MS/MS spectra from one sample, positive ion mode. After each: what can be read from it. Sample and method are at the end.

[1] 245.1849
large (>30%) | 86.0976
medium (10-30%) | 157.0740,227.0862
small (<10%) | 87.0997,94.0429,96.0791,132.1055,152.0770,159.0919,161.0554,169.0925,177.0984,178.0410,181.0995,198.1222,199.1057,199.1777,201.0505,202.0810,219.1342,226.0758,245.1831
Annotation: Ion formula C12H25N2O3+; adduct and structure open. A better scan would help confirm this. RT = 101 s

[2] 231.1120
large (>30%) | 158.0956 [C11H12N+ (C2H3NO2 lost)],214.0867 [C13H12NO2+ (NH3 lost)],231.1105 [precursor]
medium (10-30%) | 157.0880 [C11H11N+•],159.0965,168.0797 [C12H10N+ (CH5NO2 lost)],188.0682
small (<10%) | 86.0651,130.0627,131.0914,143.0700,144.0762,154.0692,156.0796 [C11H10N+ (C2H5NO2 lost)],166.0799,185.1090,187.1219 [C12H15N2+ (CO2 lost)],192.0975,206.0374,211.1154,214.1189,215.0852
Annotation: Likely Tetrahydroharman-3-carboxylic acid, CC1NC(C(=O)O)Cc2c1[nH]c1ccccc21 (C13H14N2O2, [M+H]+). Class: Harmala alkaloids. A better scan would help confirm this. (p = 0.75). RT = 112 s.
Chance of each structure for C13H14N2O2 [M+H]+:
  Tetrahydroharman-3-carboxylic acid, CC1NC(C(=O)O)Cc2c1[nH]c1ccccc21 (0.75)
  none of these (0.25)

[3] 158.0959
large (>30%) | 143.0723 [C10H9N+•],158.0954 [precursor]
small (<10%) | 79.0584,86.0956,86.9790,91.0562,106.9905,115.0525,115.9616,116.0607,117.0600,128.0432,130.0661,131.0695,135.9461,140.0444,141.0677,142.0651 [C10H8N+ (CH4 lost)],142.1238,144.0756,146.0191,156.1198
Annotation: Likely formula C11H11N ([M+H]+, ion C11H12N+). A better scan would help confirm this. (p = 0.89). RT = 104 s

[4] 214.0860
large (>30%) | 154.0634,168.0805 [C12H10N+ (CH2O2 lost)],214.0888
medium (10-30%) | 117.0711,130.0650 [C9H8N+ (C4H4O2 lost)],167.0727 [C12H9N+•],169.0862,172.0796
small (<10%) | 95.0353,118.0638 [C8H8N+ (C5H4O2 lost)],127.0503,128.0456,129.0690 [C10H9+ (C3H3NO2 lost)],131.9249,143.0743,155.0700,166.0682,170.1060,174.0753,178.0359,192.0569,209.9880
Annotation: Likely formula C13H11NO2 ([M+H]+, ion C13H12NO2+). A better scan would help confirm this. (p = 0.74). RT = 103 s

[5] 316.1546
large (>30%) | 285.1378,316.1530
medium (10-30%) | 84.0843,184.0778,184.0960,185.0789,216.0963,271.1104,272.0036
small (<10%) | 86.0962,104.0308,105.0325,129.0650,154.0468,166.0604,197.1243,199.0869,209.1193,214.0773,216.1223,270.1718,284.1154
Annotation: Tentative composition C18H22NO4+. A better scan would help confirm this. RT = 81 s

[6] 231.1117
large (>30%) | 158.0953 [C11H12N+ (C2H3NO2 lost)],188.0690 [C11H10NO2+ (C2H5N lost)],214.0852 [C13H12NO2+ (NH3 lost)],231.1121 [precursor]
medium (10-30%) | 130.0630,159.0994,168.0815
small (<10%) | 84.0475,86.0978,117.0694 [C9H9+ (C4H6N2O2 lost)],143.0665,144.0776,147.0483,157.0780,167.0740,169.0851,185.0489,185.1024,186.0546 [C11H8NO2+ (C2H7N lost)],186.1084,189.0670,215.1479
Annotation: Likely Tetrahydroharman-3-carboxylic acid, CC1NC(C(=O)O)Cc2c1[nH]c1ccccc21 (C13H14N2O2, [M+H]+). A better scan would help confirm this. (p = 0.72). RT = 110 s.
Chance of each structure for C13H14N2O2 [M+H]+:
  Tetrahydroharman-3-carboxylic acid, CC1NC(C(=O)O)Cc2c1[nH]c1ccccc21 (0.72)
  none of these (0.28)

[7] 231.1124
large (>30%) | 143.0708,158.0964 [C11H12N+ (C2H3NO2 lost)],188.0713,214.0849 [C13H12NO2+ (NH3 lost)],231.1106 [precursor]
medium (10-30%) | 130.0631,154.0635,156.0782,157.0880 [C11H11N+•],159.0984,168.0789
small (<10%) | 84.0450 [C4H6NO+ (C9H9NO lost)],87.0969,102.9673,118.0600,131.0655,144.0741,169.0875,185.1075 [C12H13N2+ (CH2O2 lost)],186.0039,189.0419,189.0612
Annotation: [M+H]+ of C13H14N2O2; best candidate, uncertain: Tetrahydroharman-3-carboxylic acid, CC1NC(C(=O)O)Cc2c1[nH]c1ccccc21. Class: Harmala alkaloids. A better scan would help confirm this. (p = 0.68). RT = 110 s.
Chance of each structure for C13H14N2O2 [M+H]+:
  Tetrahydroharman-3-carboxylic acid, CC1NC(C(=O)O)Cc2c1[nH]c1ccccc21 (0.68)
  CC1c2c([nH]c3ccccc23)CNC1C(=O)O (0.03)
  none of these (0.29)

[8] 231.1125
large (>30%) | 158.0951 [C11H12N+ (C2H3NO2 lost)],214.0867 [C13H12NO2+ (NH3 lost)],231.1115 [precursor]
medium (10-30%) | 130.0648 [C9H8N+ indolylmethyl (quinolinium)],156.0798 [C11H10N+ (C2H5NO2 lost)],159.0974,168.0790,188.0686
small (<10%) | 85.0221,118.0657,143.0710,144.0760,154.0608,167.0741,170.0584,170.1006,172.0765,185.1037,188.0409,212.0921,215.0933,216.0882
Annotation: Likely Tetrahydroharman-3-carboxylic acid, CC1NC(C(=O)O)Cc2c1[nH]c1ccccc21 (C13H14N2O2, [M+H]+). Class: Harmala alkaloids. A better scan would help confirm this. (p = 0.80). RT = 111 s.
Chance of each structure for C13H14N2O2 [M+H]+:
  Tetrahydroharman-3-carboxylic acid, CC1NC(C(=O)O)Cc2c1[nH]c1ccccc21 (0.80)
  none of these (0.20)

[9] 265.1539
large (>30%) | 120.0813 [C8H10N+ (C6H11NO3 lost)],265.1521 [precursor]
medium (10-30%) | 121.0827,214.1109,245.0383,248.1230,262.1102
small (<10%) | 129.0668,147.0830,147.9925,152.0549,168.1086,170.0588 [C11H8NO+ (C3H13NO2 lost)],183.0595,193.0778,202.0340,213.1250,218.0936,219.0475,220.1313 [C13H18NO2+ (CH3NO lost)],245.1243,247.1500
Annotation: [M+H]+ of C14H20N2O3; a weak lead is Phenylalanylvaline, CC(C)C(NC(=O)C(N)Cc1ccccc1)C(=O)O or something close to it. (p = 0.56). RT = 91 s.
Chance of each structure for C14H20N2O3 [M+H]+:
  Phenylalanylvaline, CC(C)C(NC(=O)C(N)Cc1ccccc1)C(=O)O (0.23)
  none of these (0.77)

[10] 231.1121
large (>30%) | 158.0950 [C11H12N+ (C2H3NO2 lost)],214.0841,231.1133 [precursor]
medium (10-30%) | 159.0990,188.0692 [C11H10NO2+ (C2H5N lost)]
small (<10%) | 118.0659,130.0671,142.0611,143.0715,144.0815,155.0656,157.0880,168.0783,170.1049,172.0743 [C11H10NO+ (C2H5NO lost)],185.1037,215.0915
Annotation: Likely Tetrahydroharman-3-carboxylic acid, CC1NC(C(=O)O)Cc2c1[nH]c1ccccc21 (C13H14N2O2, [M+H]+). Class: Harmala alkaloids. A better scan would help confirm this. (p = 0.79). RT = 110 s.
Chance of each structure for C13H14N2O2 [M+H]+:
  Tetrahydroharman-3-carboxylic acid, CC1NC(C(=O)O)Cc2c1[nH]c1ccccc21 (0.79)
  none of these (0.21)

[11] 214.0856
large (>30%) | 154.0649 [C11H8N+ (C2H4O2 lost)],167.0714 [C12H9N+•],168.0807 [C12H10N+ (CH2O2 lost)],214.0850 [precursor]
medium (10-30%) | 155.0702,169.0907,172.0712,196.0750 [C13H10NO+ (H2O lost)]
small (<10%) | 115.0519,126.0433,128.0638,130.0609,140.0505,141.0704 [C11H9+ (C2H3NO2 lost)],144.0848,157.0180,165.0574,168.0522,168.1458,171.0622,182.9140,190.0409
Annotation: Likely formula C13H11NO2 ([M+H]+, ion C13H12NO2+). A better scan would help confirm this. (p = 0.74). RT = 106 s

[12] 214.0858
large (>30%) | 154.0638 [C11H8N+ (C2H4O2 lost)],168.0799 [C12H10N+ (CH2O2 lost)],214.0845 [precursor]
medium (10-30%) | 167.0700,169.0842,172.0739
small (<10%) | 107.0469,115.0555,130.0619,141.0694,144.0775,145.0629,155.0635,166.0919,170.0931,186.0848,196.0719
Annotation: Likely formula C13H11NO2 ([M+H]+, ion C13H12NO2+). A better scan would help confirm this. (p = 0.74). RT = 105 s

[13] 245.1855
large (>30%) | 86.0961 [C5H12N+ (C7H13NO3 lost)],245.1853 [precursor]
medium (10-30%) | 132.1033
small (<10%) | 84.0792,100.0773,129.1033,167.1056,236.1063
Annotation: Likely formula C12H24N2O3 ([M+H]+, ion C12H25N2O3+). Class: Carboxylic acids and derivatives. A better scan would help confirm this. (p = 0.86). RT = 98 s.
Chance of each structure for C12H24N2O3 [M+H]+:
  Leucylleucine, CC(C)CC(N)C(=O)NC(CC(C)C)C(=O)O (0.09)
  H-Leu-Ile-OH, CCC(C)C(NC(=O)C(N)CC(C)C)C(=O)O (0.05)
  H-Ile-Leu-OH, CCC(C)C(N)C(=O)NC(CC(C)C)C(=O)O (0.03)
  none of these (0.83)

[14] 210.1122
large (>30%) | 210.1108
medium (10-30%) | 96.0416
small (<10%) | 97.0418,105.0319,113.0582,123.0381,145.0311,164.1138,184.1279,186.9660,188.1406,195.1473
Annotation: Tentative composition C11H16NO3+. A better scan would help confirm this. RT = 86 s

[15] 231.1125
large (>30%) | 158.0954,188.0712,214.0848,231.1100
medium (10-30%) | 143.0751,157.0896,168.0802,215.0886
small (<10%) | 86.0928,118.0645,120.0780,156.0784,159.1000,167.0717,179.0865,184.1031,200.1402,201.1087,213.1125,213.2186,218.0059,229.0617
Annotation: Mass differences fit NH3 to 214.0848. By mass alone: 158.0954 C11H12N+, 118.0645 C8H8N+. No formula scored well. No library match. RT = 113 s

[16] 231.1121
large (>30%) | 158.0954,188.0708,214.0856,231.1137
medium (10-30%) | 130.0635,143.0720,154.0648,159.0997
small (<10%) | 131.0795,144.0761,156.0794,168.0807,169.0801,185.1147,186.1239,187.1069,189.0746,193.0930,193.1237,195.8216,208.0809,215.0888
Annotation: Mass differences fit NH3 to 214.0856. Tentative formulas, best first: C13H15N2O2+ 0.97. If right, neutral C13H14N2O2, [M+H]+. Under C13H15N2O2+: fragment formulas: 214.0856 C13H12NO2+, 188.0708 C11H10NO2+, 168.0807 C12H10N+, 158.0954 C11H12N+, 156.0794 C11H10N+, 154.0648 C11H8N+. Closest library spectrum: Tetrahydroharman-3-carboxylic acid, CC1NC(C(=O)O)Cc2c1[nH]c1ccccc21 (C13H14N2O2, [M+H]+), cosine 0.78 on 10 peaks; too weak to name it. RT = 102 s

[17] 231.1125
large (>30%) | 158.0952 [C11H12N+ (C2H3NO2 lost)],168.0803 [C12H10N+ (CH5NO2 lost)],188.0724,214.0848 [C13H12NO2+ (NH3 lost)],231.1124 [precursor]
medium (10-30%) | 130.0621,143.0709,144.0799 [C10H10N+ (C3H5NO2 lost)],156.0791,159.0993
small (<10%) | 94.0666,95.0464,154.0630,155.0716,157.0893,160.0997,169.0818,170.0616,173.1032,200.0785,206.0683,215.1202
Annotation: Likely Tetrahydroharman-3-carboxylic acid, CC1NC(C(=O)O)Cc2c1[nH]c1ccccc21 (C13H14N2O2, [M+H]+). Class: Harmala alkaloids. A better scan would help confirm this. (p = 0.80). RT = 112 s.
Chance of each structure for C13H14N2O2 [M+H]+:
  Tetrahydroharman-3-carboxylic acid, CC1NC(C(=O)O)Cc2c1[nH]c1ccccc21 (0.80)
  none of these (0.20)

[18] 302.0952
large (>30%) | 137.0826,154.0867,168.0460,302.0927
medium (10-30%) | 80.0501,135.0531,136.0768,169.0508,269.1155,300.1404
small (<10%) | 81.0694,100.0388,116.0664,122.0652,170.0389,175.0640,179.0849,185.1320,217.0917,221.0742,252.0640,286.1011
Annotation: By mass alone: 100.0388 C4H6NO2+, 81.0694 C6H9+, 80.0501 C5H6N+. No formula scored well. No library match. RT = 106 s

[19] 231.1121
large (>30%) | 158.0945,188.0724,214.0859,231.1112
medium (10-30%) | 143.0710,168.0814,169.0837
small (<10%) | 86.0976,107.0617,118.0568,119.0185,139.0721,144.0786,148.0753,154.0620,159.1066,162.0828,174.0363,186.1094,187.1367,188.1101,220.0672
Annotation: Ion formula C13H15N2O2+; adduct and structure open. RT = 113 s

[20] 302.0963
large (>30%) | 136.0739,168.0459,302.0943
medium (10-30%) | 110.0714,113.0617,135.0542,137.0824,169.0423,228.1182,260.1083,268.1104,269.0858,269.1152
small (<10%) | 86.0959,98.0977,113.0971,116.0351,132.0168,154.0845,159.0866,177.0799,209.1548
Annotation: By mass alone: 86.0959 C5H12N+. No formula scored well. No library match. RT = 103 s

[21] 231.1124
large (>30%) | 158.0962 [C11H12N+ (C2H3NO2 lost)],214.0845 [C13H12NO2+ (NH3 lost)],231.1144 [precursor]
medium (10-30%) | 143.0727 [C10H9N+•],159.0995,168.0791,188.0711
small (<10%) | 130.0644 [C9H8N+ indolylmethyl (quinolinium)],156.0806,157.0873,167.0690,169.0884,172.0754,189.0748,215.0857
Annotation: Likely Tetrahydroharman-3-carboxylic acid, CC1NC(C(=O)O)Cc2c1[nH]c1ccccc21 (C13H14N2O2, [M+H]+). Class: Harmala alkaloids. (p = 0.73). RT = 109 s.
Chance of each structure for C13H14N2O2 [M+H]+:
  Tetrahydroharman-3-carboxylic acid, CC1NC(C(=O)O)Cc2c1[nH]c1ccccc21 (0.73)
  none of these (0.27)

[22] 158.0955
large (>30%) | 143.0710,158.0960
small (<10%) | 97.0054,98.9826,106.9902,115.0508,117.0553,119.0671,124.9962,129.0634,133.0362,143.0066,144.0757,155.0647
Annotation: Ion formula C11H12N+; adduct and structure open. A better scan would help confirm this. RT = 103 s
